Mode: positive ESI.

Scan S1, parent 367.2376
59.0609: 121 = C2H7N2+
101.0710: 430 = C4H9N2O+
183.1860: 77 = C11H23N2+
184.0760: 36
224.1070: 39
238.1229: 45 = C16H16NO+
252.1385: 57 = C17H18NO+
262.1589: 46 = C19H20N+
266.1541: 110 = C18H20NO+
276.1748: 36
280.1693: 999 = C19H22NO+ (C4H9NO lost)
281.1726: 103
294.1845: 41 = C20H24NO+ (C3H7NO lost)
304.1689: 244 = C21H22NO+ (C2H9NO lost)
320.2007: 61 = C22H26NO+ (CH5NO lost)
322.1806: 558 = C21H24NO2+ (C2H7N lost)
322.2164: 73 = C22H28NO+ (CH3NO lost)
323.1800: 46
348.1961: 146
349.2008: 76
349.3195: 50
350.2134: 145
Interpretation: Likely formula C23H30N2O2 ([M+H]+, ion C23H31N2O2+). Confidence 0.80. Observed at 226 s.

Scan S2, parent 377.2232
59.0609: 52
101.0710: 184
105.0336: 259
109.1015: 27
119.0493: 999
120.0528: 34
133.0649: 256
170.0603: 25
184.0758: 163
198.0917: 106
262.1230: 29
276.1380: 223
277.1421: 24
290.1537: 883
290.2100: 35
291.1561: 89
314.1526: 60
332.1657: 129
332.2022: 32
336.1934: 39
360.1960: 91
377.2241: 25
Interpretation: Neutral losses: C2H7N to 332.1657. Candidate ion formulas, none certain: C24H29N2O2+, score 0.76; C16H33N4O4S+, score 0.24. Top candidate: [M+H]+ of C24H28N2O2. Assuming C24H29N2O2+: main product ions: 360.1960 C24H26NO2+, 332.1657 C22H22NO2+, 290.1537 C20H20NO+, 276.1380 C19H18NO+, 198.0917 C13H12NO+, 184.0758 C12H10NO+, 133.0649 C9H9O+, 119.0493 C8H7O+, 105.0336 C7H5O+, 101.0710 C4H9N2O+, 59.0609 C2H7N2+. Observed at 229 s.

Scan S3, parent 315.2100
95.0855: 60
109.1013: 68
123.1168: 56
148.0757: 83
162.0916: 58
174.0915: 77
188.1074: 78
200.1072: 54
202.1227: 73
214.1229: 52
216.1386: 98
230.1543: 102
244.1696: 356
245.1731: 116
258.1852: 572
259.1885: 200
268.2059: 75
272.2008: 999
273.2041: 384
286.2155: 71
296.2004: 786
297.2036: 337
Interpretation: Low-mass fragments fit 123.1168 C9H15+, 109.1013 C8H13+, 95.0855 C7H11+. Observed at 234 s.

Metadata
Source given for the study: environmental samples
MS platform: Q Exactive
Preparation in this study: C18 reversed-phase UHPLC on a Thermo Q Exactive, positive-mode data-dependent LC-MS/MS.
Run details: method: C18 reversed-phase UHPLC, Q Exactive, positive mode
Data set: EMP 500 Metabolomics
Repository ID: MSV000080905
